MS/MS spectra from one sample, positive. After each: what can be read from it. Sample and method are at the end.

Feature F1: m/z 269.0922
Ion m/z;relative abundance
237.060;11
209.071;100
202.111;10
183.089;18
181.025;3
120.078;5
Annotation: C15H13N2O3+; most likely C15H12N2O3 as [M+H]+. No structure assigned. This scan alone may not settle the call. Observed at 20.4 min.
Peaks:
  209.071 = C13H9N2O+ (C2H4O2 lost)

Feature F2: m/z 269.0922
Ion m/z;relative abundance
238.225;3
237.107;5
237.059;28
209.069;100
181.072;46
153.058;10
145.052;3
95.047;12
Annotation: C15H13N2O3+; most likely C15H12N2O3 as [M+H]+. No structure assigned. Observed at 19.7 min.
Peaks:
  209.069 = C13H9N2O+ (C2H4O2 lost)

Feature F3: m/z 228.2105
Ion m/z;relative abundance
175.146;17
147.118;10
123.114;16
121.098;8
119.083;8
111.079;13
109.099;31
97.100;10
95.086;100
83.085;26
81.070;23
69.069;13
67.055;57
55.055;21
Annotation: No annotation. Observed at 19.6 min.

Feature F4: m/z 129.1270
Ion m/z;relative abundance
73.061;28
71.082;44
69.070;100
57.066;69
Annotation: C8H17O+; most likely C8H16O as [M+H]+. No structure assigned. Much of the strong signal is not assigned to this ion. Observed at 20.5 min.

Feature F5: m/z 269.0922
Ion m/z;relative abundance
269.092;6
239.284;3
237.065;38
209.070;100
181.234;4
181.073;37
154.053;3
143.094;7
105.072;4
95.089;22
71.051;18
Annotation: C15H13N2O3+; most likely C15H12N2O3 as [M+H]+. No structure assigned. Observed at 20.1 min.
Peaks:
  71.051 = C4H7O+ (C11H6N2O2 lost)
  209.070 = C13H9N2O+ (C2H4O2 lost)
  237.065 = C14H9N2O2+ (CH4O lost)
  269.092 = precursor

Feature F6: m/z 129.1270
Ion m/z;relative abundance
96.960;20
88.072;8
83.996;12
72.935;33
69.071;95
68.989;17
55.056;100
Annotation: C8H17O+; most likely C8H16O as [M+H]+. No structure assigned. This scan alone may not settle the call. Observed at 20.4 min.
Peaks:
  55.056 = C4H7+ (C4H10O lost)
  69.071 = C5H9+ (C3H8O lost)
Structure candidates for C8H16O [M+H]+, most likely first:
  Octanal, CCCCCCCC=O (0.16)
  2-Ethylhexanal, CCCCC(C=O)CC (0.04)
  2-methyl-3-heptanone, CCCCC(=O)C(C)C (0.04)
  2-Octanone, CCCCCCC(C)=O (0.03)
  6-Methylheptan-2-one, CC(=O)CCCC(C)C (0.03)
  other (0.70)

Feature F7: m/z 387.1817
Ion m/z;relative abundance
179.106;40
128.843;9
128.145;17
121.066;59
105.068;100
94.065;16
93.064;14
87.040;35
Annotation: C22H27O6+; most likely C22H26O6 as [M+H]+. No structure assigned. Observed at 20.7 min.
Peaks:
  105.068 = C8H9+
  121.066 = C8H9O+
  179.106 = C11H15O2+
Structure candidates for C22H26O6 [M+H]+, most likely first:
  Cc1ccc(C2OC3COC(c4ccc(C)cc4)OC3C(C(O)CO)O2)cc1 (0.46)
  Cc1cccc(C2OC3COC(c4cccc(C)c4)OC3C(C(O)CO)O2)c1 (0.03)
  other (0.51)

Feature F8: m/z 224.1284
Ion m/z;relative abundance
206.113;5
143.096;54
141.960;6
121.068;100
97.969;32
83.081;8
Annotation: Tentative composition C12H18NO3+. Much of the strong signal is not assigned to this ion. Observed at 20.4 min.

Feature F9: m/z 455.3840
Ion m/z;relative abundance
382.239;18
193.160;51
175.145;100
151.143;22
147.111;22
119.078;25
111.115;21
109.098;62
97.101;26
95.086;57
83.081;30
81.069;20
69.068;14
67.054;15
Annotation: Small ions: 147.111 C6H15N2O2+, 97.101 C7H13+, 69.068 C5H9+. Observed at 19.6 min.

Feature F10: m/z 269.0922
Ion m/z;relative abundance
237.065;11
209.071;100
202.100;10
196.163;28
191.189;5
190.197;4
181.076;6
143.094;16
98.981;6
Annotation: C15H13N2O3+; most likely C15H12N2O3 as [M+H]+. No structure assigned. Observed at 20.3 min.
Peaks:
  181.076 = C12H9N2+ (C3H4O3 lost)
  209.071 = C13H9N2O+ (C2H4O2 lost)
  237.065 = C14H9N2O2+ (CH4O lost)

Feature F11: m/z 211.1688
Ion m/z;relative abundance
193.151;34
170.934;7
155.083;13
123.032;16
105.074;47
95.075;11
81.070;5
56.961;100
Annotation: Ion formula C13H23O2+; adduct and structure open. This scan alone may not settle the call. Much of the strong signal is not assigned to this ion. Observed at 19.9 min.

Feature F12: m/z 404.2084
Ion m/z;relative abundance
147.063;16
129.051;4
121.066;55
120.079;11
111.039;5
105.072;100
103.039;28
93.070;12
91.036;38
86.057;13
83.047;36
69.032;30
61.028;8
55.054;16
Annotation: Tentative composition C22H30NO6+. This ion alone may not settle the call. Much of the strong signal is not assigned to this ion. Observed at 20.9 min.

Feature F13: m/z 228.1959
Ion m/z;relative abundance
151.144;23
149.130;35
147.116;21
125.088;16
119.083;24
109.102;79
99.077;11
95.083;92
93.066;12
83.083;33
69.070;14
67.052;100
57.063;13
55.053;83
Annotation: Ion formula C13H26NO2+; adduct and structure open. This ion alone may not settle the call. Much of the strong signal is not assigned to this ion. Observed at 19.9 min.

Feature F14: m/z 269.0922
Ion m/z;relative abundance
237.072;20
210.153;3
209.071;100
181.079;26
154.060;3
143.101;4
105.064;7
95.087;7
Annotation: Neutral losses: C2H4O2 to 209.071. Small ions: 95.087 C7H11+. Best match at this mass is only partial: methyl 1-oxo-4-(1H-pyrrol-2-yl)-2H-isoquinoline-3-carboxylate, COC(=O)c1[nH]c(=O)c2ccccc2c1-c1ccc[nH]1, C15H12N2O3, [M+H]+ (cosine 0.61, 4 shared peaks). Observed at 19.9 min.

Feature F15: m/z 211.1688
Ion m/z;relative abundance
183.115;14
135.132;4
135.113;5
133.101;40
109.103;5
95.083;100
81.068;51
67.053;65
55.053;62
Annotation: Ion formula C13H23O2+; adduct and structure open. This scan alone may not settle the call. Observed at 19.9 min.
Peaks:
  55.053 = C4H7+ (C9H16O2 lost)
  67.053 = C5H7+ (C8H16O2 lost)
  109.103 = C8H13+ (C5H10O2 lost)
  133.101 = C10H13+ (C3H10O2 lost)

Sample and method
Organism: Streptomyces sp.
Acquired on: 6530A Q-TOF LC/MS
Strain: CC228A
Latitude and longitude as deposited: 26.59 N, 102.03 W
Title: Mexican Actinobacterial Isolates
Accession: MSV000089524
